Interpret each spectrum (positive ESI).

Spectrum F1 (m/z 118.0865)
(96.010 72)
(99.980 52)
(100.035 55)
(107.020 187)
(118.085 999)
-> The ion is C5H12NO2+. RT 207 s.

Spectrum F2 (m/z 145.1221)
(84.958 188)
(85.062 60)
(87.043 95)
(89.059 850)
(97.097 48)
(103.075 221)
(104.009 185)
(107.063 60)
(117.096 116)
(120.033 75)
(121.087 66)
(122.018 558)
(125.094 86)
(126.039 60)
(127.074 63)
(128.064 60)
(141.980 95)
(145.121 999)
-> Tentatively octanoate, CCCCCCCC(=O)O (C8H16O2, [M+H]+). RT 208 s.

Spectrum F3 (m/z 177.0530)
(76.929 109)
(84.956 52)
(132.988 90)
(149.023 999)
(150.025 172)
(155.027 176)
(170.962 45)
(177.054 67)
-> The ion is C10H9O3+. This scan alone may not settle the call. Estimated probability 0.91. RT 211 s.
Assigned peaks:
  149.023 C8H5O3+ (C2H4 lost)
  177.054 C10H9O3+ (precursor)
Structure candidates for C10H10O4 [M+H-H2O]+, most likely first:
  Monoethyl phthalate, CCOC(=O)c1ccccc1C(=O)O 0.29
  something else 0.71

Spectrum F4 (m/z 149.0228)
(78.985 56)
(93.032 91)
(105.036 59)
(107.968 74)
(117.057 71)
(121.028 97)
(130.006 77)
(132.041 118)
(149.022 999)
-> The ion is C8H5O3+. RT 211 s.

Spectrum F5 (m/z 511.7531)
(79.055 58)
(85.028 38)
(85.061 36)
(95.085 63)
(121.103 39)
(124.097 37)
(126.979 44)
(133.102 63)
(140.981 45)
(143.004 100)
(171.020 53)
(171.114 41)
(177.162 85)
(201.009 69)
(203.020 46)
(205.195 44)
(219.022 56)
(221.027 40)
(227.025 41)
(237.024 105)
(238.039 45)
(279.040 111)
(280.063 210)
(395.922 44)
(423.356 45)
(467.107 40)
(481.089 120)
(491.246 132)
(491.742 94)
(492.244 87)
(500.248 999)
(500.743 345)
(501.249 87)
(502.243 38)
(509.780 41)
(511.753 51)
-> Small ions: 133.102 C10H13+, 95.085 C7H11+, 79.055 C6H7+. RT 212 s.

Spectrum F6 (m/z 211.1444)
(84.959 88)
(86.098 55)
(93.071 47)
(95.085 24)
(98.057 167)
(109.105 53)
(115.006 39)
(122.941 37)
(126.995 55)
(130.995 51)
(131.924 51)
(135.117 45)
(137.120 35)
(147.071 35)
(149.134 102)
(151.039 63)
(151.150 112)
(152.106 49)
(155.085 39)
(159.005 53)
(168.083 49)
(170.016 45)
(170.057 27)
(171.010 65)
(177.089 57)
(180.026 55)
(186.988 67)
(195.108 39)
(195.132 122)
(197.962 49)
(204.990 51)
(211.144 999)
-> The ion is C11H19N2O2+. This scan alone may not settle the call. RT 219 s.

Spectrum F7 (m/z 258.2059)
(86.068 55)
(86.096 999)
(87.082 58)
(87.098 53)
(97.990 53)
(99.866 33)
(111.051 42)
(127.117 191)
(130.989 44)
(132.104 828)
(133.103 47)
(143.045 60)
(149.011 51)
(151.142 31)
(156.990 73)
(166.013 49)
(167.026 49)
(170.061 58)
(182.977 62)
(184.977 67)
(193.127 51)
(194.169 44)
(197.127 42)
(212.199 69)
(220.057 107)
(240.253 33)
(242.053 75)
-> The ion is C14H28NO3+. This scan alone may not settle the call. Much of the strong signal is not assigned to this ion. RT 223 s.

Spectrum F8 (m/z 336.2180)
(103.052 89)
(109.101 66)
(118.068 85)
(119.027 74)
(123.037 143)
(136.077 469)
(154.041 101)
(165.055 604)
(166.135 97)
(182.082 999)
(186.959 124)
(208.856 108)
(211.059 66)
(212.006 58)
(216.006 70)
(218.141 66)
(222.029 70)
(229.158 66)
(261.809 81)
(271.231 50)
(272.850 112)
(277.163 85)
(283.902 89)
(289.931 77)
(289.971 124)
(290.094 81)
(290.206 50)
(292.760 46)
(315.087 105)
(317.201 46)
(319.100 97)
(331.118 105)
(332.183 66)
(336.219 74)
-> The ion is C19H30NO4+. RT 225 s.

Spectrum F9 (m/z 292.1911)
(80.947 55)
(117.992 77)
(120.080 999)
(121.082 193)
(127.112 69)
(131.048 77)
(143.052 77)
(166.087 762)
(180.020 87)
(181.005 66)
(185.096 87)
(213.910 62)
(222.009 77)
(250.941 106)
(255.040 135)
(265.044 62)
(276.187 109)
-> The ion is C17H26NO3+. This scan alone may not settle the call. RT 228 s.

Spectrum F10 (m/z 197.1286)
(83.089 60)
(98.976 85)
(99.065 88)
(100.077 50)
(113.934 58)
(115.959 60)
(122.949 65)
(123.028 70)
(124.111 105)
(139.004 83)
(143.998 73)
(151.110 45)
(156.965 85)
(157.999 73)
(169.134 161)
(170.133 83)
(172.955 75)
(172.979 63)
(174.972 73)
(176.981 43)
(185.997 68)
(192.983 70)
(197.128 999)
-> Tentative composition C10H17N2O2+. RT 232 s.

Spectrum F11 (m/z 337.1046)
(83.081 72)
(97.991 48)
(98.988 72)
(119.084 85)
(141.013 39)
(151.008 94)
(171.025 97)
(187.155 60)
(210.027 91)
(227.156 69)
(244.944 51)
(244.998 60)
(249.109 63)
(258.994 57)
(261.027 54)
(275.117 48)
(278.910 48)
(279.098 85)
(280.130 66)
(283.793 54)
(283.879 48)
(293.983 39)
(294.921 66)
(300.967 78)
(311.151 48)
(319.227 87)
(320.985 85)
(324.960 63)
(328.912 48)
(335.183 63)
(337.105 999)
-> The ion is C18H18NaO5+. Another ion of the same compound would help confirm this. RT 249 s.

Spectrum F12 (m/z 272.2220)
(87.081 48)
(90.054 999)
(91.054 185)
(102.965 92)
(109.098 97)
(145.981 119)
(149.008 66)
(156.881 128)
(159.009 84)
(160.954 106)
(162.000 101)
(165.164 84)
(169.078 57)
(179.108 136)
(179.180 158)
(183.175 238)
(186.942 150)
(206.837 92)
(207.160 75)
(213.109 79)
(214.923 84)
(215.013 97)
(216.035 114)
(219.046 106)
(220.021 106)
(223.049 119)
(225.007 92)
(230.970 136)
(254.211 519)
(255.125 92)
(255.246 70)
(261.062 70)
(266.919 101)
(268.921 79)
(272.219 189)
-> C15H30NO3+; most likely C15H29NO3 as [M+H]+. No structure assigned. Likely class: Carboxylic acids and derivatives. Estimated probability 0.83. RT 252 s.
Assigned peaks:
  87.081 C5H11O+
  90.054 C3H8NO2+
  91.054 C7H7+
  165.164 C12H21+
  179.180 C13H23+ (C2H7NO3 lost)
  254.211 C15H28NO2+ (H2O lost)
  272.219 C15H30NO3+ (precursor)
Structure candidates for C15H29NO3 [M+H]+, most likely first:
  3-(dodecanoylamino)propanoic acid, CCCCCCCCCCCC(=O)NCCC(=O)O 0.19
  N-Dodecanoyl-N-methylglycine, CCCCCCCCCCCC(=O)N(C)CC(=O)O 0.05
  2-(dodecanoylamino)propanoic acid, CCCCCCCCCCCC(=O)NC(C)C(=O)O 0.04
  something else 0.72

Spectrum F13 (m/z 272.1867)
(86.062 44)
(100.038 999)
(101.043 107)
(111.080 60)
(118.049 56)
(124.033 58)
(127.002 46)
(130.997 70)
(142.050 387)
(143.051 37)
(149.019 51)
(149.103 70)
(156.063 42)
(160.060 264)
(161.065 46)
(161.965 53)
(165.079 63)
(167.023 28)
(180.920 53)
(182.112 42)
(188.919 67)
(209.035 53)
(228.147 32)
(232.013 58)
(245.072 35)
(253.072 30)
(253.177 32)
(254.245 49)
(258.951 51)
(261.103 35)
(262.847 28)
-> C14H26NO4+; most likely C14H25NO4 as [M+H]+. No structure assigned. This scan alone may not settle the call. Estimated probability 0.74. RT 259 s.
Assigned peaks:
  100.038 C4H6NO2+
  111.080 C7H11O+
  118.049 C4H8NO3+
  127.002 C5H3O4+
  142.050 C6H8NO3+
  160.060 C6H10NO4+

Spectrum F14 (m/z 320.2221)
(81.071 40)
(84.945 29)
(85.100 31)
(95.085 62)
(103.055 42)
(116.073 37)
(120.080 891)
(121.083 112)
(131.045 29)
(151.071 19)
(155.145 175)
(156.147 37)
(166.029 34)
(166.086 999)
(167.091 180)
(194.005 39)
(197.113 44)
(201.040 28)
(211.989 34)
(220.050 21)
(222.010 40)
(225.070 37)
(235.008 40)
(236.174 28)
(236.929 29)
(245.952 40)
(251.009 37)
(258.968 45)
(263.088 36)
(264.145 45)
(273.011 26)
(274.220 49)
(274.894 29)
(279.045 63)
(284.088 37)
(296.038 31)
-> Likely Phe-C10:0, CCCCCCCCCC(=O)NC(Cc1ccccc1)C(=O)O or a close isomer (C19H29NO3, [M+H]+). Likely class: Carboxylic acids and derivatives. This scan alone may not settle the call. Estimated probability 0.75. RT 268 s.
Assigned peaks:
  95.085 C7H11+
  103.055 C8H7+
  120.080 C8H10N+
  166.086 C9H12NO2+
Structure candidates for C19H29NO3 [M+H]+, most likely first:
  Phe-C10:0, CCCCCCCCCC(=O)NC(Cc1ccccc1)C(=O)O 0.47
  2-(3,7-dimethyloctanoylamino)-3-phenylpropanoic acid, CC(C)CCCC(C)CC(=O)NC(Cc1ccccc1)C(=O)O 0.09
  something else 0.44

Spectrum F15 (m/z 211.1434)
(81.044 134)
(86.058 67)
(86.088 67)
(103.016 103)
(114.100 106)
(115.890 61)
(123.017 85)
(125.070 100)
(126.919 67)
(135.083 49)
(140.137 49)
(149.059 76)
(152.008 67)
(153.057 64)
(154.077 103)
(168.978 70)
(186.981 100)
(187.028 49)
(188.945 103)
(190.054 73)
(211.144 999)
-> The ion is C11H19N2O2+. This scan alone may not settle the call. RT 287 s.

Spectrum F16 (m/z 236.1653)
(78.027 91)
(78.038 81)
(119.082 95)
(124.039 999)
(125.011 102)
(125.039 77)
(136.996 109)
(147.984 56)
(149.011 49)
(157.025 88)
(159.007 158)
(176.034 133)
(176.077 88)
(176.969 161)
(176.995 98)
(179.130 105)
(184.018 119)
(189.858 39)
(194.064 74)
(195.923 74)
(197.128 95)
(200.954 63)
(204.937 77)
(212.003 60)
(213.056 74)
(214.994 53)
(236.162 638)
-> Tentative composition C14H22NO2+. Estimated probability 0.59. RT 289 s.
Assigned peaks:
  124.039 C6H6NO2+
  179.130 C11H17NO+•
  236.162 C14H22NO2+ (precursor)
Structure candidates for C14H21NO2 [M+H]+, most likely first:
  2-methyl-heptyl isonicotinate, CCCCCC(C)COC(=O)c1ccncc1 0.08
  6-methylheptyl pyridine-3-carboxylate, CC(C)CCCCCOC(=O)c1cccnc1 0.05
  octyl pyridine-4-carboxylate, CCCCCCCCOC(=O)c1ccncc1 0.05
  something else 0.82

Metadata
Species named by the depositors: Homo sapiens
Mass spectrometer: maXis
Study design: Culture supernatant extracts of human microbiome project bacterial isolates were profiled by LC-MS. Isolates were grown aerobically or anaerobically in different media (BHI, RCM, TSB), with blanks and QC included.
Extract: SPE, 100% methanol elution
Strain: Lactobacillus gasseri EX336960VC13
Medium: tryptic soy broth
Setting: anaerobic
Method: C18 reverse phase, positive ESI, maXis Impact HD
Material: culture supernatant
Data set: HMP cultures full set
Keywords: bacteria, cultures, gut
MassIVE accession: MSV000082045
